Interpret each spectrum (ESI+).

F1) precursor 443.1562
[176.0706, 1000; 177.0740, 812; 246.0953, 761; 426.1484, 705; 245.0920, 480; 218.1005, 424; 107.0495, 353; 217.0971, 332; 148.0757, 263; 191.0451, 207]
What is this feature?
Tentative composition C21H23N4O7+. Another ion of the same compound would help confirm this. Confidence 0.88. RT = 555 s.
Assigned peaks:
- 245.0920 = C13H13N2O3+
- 217.0971 = C12H13N2O2+
- 191.0451 = C9H7N2O3+
- 176.0706 = C10H10NO2+
- 148.0757 = C9H10NO+
- 107.0495 = C7H7O+

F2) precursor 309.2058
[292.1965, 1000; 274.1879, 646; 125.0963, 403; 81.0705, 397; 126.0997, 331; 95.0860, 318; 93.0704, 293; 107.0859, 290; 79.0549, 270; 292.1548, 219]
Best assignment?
By mass alone: 125.0963 C8H13O+, 107.0859 C8H11+, 95.0860 C7H11+, 93.0704 C7H9+, 81.0705 C6H9+. RT = 558 s

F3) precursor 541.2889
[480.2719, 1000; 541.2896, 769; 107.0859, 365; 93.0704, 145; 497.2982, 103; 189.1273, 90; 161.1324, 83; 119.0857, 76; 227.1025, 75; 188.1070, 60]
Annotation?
[M+Na]+ of C28H42N2O7; a weak lead is COC1CCC=C(C)C(=O)Nc2ccc(O)c(c2)CC(C)CC(OC)C(O)C(C)C=C(C)C1OC(N)=O or something close to it. Confidence 0.51. RT = 561 s.
Assigned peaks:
- 541.2896 = C28H42N2NaO7+ precursor
- 497.2982 = C27H42N2NaO5+ (loss of CO2)
- 480.2719 = C27H39NNaO5+ (loss of CH3NO2)
- 227.1025 = C10H15N2O4+
- 189.1273 = C13H17O+
- 188.1070 = C12H14NO+
- 161.1324 = C12H17+
- 119.0857 = C9H11+
- 107.0859 = C8H11+
- 93.0704 = C7H9+

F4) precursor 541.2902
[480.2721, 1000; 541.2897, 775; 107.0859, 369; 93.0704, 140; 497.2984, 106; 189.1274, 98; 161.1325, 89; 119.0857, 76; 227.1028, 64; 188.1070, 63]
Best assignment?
[M+Na]+ of C28H42N2O7; a weak lead is COC1CCC=C(C)C(=O)Nc2ccc(O)c(c2)CC(C)CC(OC)C(O)C(C)C=C(C)C1OC(N)=O or something close to it. Confidence 0.51. RT = 562 s.
Assigned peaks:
- 541.2897 = C28H42N2NaO7+ precursor
- 497.2984 = C27H42N2NaO5+ (loss of CO2)
- 480.2721 = C27H39NNaO5+ (loss of CH3NO2)
- 227.1028 = C10H15N2O4+
- 189.1274 = C13H17O+
- 188.1070 = C12H14NO+
- 161.1325 = C12H17+
- 119.0857 = C9H11+
- 107.0859 = C8H11+
- 93.0704 = C7H9+

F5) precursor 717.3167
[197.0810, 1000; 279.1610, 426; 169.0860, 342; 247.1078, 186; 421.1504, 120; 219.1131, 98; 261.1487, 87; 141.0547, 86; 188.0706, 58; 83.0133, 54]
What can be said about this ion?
By mass alone: 141.0547 C7H9O3+, 83.0133 C4H3O2+. RT = 571 s

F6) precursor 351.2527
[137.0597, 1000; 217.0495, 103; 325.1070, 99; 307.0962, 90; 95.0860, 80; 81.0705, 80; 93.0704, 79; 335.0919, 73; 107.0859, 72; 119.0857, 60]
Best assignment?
Ion C21H35O4+, likely [M+H]+ of C21H34O4; structure open. Confidence 0.90. RT = 573 s.
Assigned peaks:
- 137.0597 = C8H9O2+
- 119.0857 = C9H11+
- 107.0859 = C8H11+
- 95.0860 = C7H11+
- 93.0704 = C7H9+
- 81.0705 = C6H9+

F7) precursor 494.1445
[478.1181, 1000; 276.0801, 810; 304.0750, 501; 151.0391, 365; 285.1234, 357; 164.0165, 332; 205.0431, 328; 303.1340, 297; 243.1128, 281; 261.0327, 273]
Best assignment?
No confident match or formula. RT = 575 s

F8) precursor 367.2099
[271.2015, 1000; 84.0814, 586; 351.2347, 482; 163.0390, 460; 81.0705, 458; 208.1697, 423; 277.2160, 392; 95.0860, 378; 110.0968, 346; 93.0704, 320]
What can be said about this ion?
By mass alone: 110.0968 C7H12N+, 95.0860 C7H11+, 93.0704 C7H9+, 84.0814 C5H10N+, 81.0705 C6H9+. RT = 576 s

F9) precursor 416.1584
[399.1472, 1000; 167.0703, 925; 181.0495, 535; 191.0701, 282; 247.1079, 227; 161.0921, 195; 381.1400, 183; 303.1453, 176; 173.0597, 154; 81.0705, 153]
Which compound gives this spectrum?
Ion C22H23N3NaO4+, likely [M+Na]+ of C22H23N3O4; structure open. Likely class: Carboxylic acids and derivatives. Another ion of the same compound would help confirm this. Confidence 0.87. RT = 577 s.
Assigned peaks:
- 247.1079 = C13H15N2O3+
- 191.0701 = C11H11O3+
- 181.0495 = C9H9O4+
- 173.0597 = C11H9O2+
- 167.0703 = C9H11O3+
- 161.0921 = C6H13N2O3+
- 81.0705 = C6H9+

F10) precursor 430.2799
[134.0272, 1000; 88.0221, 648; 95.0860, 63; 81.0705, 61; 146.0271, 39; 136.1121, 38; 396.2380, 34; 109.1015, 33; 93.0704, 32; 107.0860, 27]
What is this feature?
Tentative composition C22H40NO7+. This spectrum alone may not be enough to confirm it. Some main peaks are unassigned, so the spectrum may be mixed. RT = 583 s

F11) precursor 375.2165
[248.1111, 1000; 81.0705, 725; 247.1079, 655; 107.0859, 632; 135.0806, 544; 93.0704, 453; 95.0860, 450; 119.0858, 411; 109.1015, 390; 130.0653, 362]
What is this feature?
By mass alone: 135.0806 C9H11O+, 130.0653 C9H8N+, 119.0858 C9H11+, 109.1015 C8H13+, 107.0859 C8H11+, 95.0860 C7H11+, 93.0704 C7H9+, 81.0705 C6H9+. RT = 584 s

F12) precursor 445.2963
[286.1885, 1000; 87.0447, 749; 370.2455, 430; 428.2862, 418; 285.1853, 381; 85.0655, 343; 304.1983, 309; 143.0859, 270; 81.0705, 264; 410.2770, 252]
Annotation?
Tentative composition C27H41O5+. A better scan would help confirm this. Confidence 0.80. RT = 586 s.
Assigned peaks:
- 285.1853 = C19H25O2+
- 143.0859 = C11H11+
- 87.0447 = C4H7O2+
- 85.0655 = C5H9O+
- 81.0705 = C6H9+

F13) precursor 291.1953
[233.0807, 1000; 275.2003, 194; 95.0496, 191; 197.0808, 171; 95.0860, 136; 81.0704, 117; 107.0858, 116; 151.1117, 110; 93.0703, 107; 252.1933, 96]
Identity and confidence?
The ion is C18H27O3+. A better scan would help confirm this. Some main peaks are unassigned, so the spectrum may be mixed. RT = 590 s

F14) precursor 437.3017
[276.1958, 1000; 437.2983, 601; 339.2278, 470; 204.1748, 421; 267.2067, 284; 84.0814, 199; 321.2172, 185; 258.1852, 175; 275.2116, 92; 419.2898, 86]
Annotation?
Candidate ion formulas, none certain: C24H41N2O5+ (88% of fragment height). If right, neutral C24H40N2O5, [M+H]+. If C24H41N2O5+: fragment formulas: 339.2278 C18H31N2O4+, 321.2172 C18H29N2O3+, 276.1958 C17H26NO2+, 275.2116 C17H27N2O+, 267.2067 C15H27N2O2+, 258.1852 C17H24NO+, 204.1748 C14H22N+, 84.0814 C5H10N+. RT = 591 s

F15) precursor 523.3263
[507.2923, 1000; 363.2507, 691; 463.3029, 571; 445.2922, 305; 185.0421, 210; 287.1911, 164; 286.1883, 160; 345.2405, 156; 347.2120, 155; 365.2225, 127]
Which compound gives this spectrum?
Tentative composition C29H47O8+. Another ion of the same compound would help confirm this. RT = 592 s

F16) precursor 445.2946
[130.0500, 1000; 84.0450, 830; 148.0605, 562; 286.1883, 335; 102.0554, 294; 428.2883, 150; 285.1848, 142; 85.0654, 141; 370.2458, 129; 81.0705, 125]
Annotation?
The ion is C27H41O5+. A better scan would help confirm this. Some main peaks are unassigned, so the spectrum may be mixed. RT = 594 s

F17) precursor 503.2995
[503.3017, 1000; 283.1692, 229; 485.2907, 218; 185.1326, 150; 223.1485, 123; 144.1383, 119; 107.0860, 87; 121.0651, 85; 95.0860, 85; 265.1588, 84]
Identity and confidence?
Tentative composition C29H43O7+. Confidence 0.78. RT = 595 s.
Assigned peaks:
- 503.3017 = C29H43O7+ precursor
- 485.2907 = C29H41O6+ (loss of H2O)
- 283.1692 = C19H23O2+
- 265.1588 = C19H21O+
- 223.1485 = C17H19+
- 185.1326 = C14H17+
- 121.0651 = C8H9O+
- 107.0860 = C8H11+
- 95.0860 = C7H11+

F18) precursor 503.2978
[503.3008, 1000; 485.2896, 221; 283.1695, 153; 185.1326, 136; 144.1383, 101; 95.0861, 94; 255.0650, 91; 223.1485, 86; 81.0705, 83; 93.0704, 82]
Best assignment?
Tentative composition C29H43O7+. Confidence 0.78. RT = 596 s.
Assigned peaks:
- 503.3008 = C29H43O7+ precursor
- 485.2896 = C29H41O6+ (loss of H2O)
- 283.1695 = C19H23O2+
- 255.0650 = C15H11O4+
- 223.1485 = C17H19+
- 185.1326 = C14H17+
- 95.0861 = C7H11+
- 93.0704 = C7H9+
- 81.0705 = C6H9+

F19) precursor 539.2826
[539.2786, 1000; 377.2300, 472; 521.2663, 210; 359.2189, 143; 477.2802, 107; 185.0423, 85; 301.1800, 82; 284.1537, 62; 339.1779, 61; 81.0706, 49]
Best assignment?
Precursor loses C6H10O5 to 377.2300, C6H12O6 to 359.2189. RT = 596 s

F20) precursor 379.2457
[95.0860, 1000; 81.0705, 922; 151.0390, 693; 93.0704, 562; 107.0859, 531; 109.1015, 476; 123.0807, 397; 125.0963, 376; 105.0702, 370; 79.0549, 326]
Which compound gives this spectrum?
By mass alone: 151.0390 C8H7O3+, 125.0963 C8H13O+, 123.0807 C8H11O+, 109.1015 C8H13+, 107.0859 C8H11+, 105.0702 C8H9+, 95.0860 C7H11+, 93.0704 C7H9+. RT = 597 s

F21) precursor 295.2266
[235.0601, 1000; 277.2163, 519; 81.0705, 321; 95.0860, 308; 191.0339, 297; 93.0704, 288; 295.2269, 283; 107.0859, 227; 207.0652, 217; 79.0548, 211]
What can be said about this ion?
The ion is C18H31O3+. Confidence 1.00. RT = 597 s.
Assigned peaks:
- 295.2269 = C18H31O3+ precursor
- 277.2163 = C18H29O2+ (loss of H2O)
- 107.0859 = C8H11+
- 95.0860 = C7H11+
- 93.0704 = C7H9+
- 81.0705 = C6H9+
- 79.0548 = C6H7+

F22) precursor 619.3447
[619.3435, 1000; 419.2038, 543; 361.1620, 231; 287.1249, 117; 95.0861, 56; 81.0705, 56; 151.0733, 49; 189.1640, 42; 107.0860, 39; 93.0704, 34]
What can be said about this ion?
Ion C32H52NaO10+, likely [M+Na]+ of C32H52O10; structure open. Confidence 0.84. RT = 601 s.
Assigned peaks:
- 619.3435 = C32H52NaO10+ precursor
- 419.2038 = C21H32NaO7+
- 361.1620 = C18H26NaO6+
- 287.1249 = C15H20NaO4+
- 189.1640 = C14H21+
- 151.0733 = C7H12NaO2+
- 107.0860 = C8H11+
- 95.0861 = C7H11+
- 93.0704 = C7H9+
- 81.0705 = C6H9+

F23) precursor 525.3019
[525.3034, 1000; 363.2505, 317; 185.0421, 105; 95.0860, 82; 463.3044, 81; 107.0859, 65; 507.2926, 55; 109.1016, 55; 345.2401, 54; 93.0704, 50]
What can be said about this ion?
Tentative composition C26H46NaO9+. Another ion of the same compound would help confirm this. Confidence 0.75. RT = 601 s.
Assigned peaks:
- 525.3034 = C26H46NaO9+ precursor
- 507.2926 = C26H44NaO8+ (loss of H2O)
- 463.3044 = C25H44NaO6+ (loss of CH2O3)
- 363.2505 = C20H36NaO4+
- 345.2401 = C20H34NaO3+
- 185.0421 = C6H10NaO5+
- 109.1016 = C8H13+
- 107.0859 = C8H11+
- 95.0860 = C7H11+
- 93.0704 = C7H9+

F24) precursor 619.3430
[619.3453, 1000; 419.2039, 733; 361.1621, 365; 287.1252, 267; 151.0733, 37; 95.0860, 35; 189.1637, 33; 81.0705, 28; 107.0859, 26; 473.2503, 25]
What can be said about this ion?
Ion C32H52NaO10+, likely [M+Na]+ of C32H52O10; structure open. Confidence 0.89. RT = 603 s.
Assigned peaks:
- 619.3453 = C32H52NaO10+ precursor
- 419.2039 = C21H32NaO7+
- 361.1621 = C18H26NaO6+
- 287.1252 = C15H20NaO4+
- 189.1637 = C14H21+
- 151.0733 = C7H12NaO2+
- 95.0860 = C7H11+

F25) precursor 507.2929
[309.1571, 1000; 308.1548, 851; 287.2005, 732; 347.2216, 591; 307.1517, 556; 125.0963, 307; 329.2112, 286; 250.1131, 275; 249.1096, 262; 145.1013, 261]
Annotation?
Ion C26H44NaO8+, likely [M+Na]+ of C26H44O8; structure open. A better scan would help confirm this. Confidence 0.91. RT = 605 s.
Assigned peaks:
- 347.2216 = C21H31O4+
- 307.1517 = C15H24NaO5+
- 287.2005 = C19H27O2+
- 249.1096 = C12H18NaO4+
- 145.1013 = C11H13+
- 125.0963 = C8H13O+

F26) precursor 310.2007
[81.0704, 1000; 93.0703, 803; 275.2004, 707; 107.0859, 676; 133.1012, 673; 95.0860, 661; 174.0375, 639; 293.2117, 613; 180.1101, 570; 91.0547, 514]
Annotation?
By mass alone: 133.1012 C10H13+, 107.0859 C8H11+, 95.0860 C7H11+, 93.0703 C7H9+, 91.0547 C7H7+, 81.0704 C6H9+. RT = 610 s

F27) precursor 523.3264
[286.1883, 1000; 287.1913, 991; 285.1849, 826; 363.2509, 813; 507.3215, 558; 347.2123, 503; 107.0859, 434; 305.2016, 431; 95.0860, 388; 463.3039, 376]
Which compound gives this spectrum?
By mass alone: 107.0859 C8H11+, 95.0860 C7H11+. RT = 611 s

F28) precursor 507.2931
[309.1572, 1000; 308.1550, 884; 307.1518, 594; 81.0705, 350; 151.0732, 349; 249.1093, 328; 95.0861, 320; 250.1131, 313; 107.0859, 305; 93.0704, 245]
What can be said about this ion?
By mass alone: 107.0859 C8H11+, 95.0861 C7H11+, 93.0704 C7H9+. RT = 613 s

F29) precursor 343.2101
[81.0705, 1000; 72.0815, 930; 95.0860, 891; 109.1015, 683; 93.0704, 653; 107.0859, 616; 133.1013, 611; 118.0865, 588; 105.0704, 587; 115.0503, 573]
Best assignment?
By mass alone: 133.1013 C10H13+, 118.0865 C5H12NO2+, 115.0503 C4H7N2O2+, 109.1015 C8H13+, 107.0859 C8H11+, 105.0704 C8H9+, 95.0860 C7H11+, 93.0704 C7H9+, 81.0705 C6H9+. RT = 614 s

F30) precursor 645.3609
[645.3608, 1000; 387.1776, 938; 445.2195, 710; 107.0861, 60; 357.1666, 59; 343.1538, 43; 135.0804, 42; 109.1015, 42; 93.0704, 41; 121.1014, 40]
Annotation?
By mass alone: 107.0861 C8H11+. RT = 614 s

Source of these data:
Organism: Streptomyces scabies
Acquired on: Q Exactive
Extract: methanol
Medium: OBA
Genotype: wild type
Dataset: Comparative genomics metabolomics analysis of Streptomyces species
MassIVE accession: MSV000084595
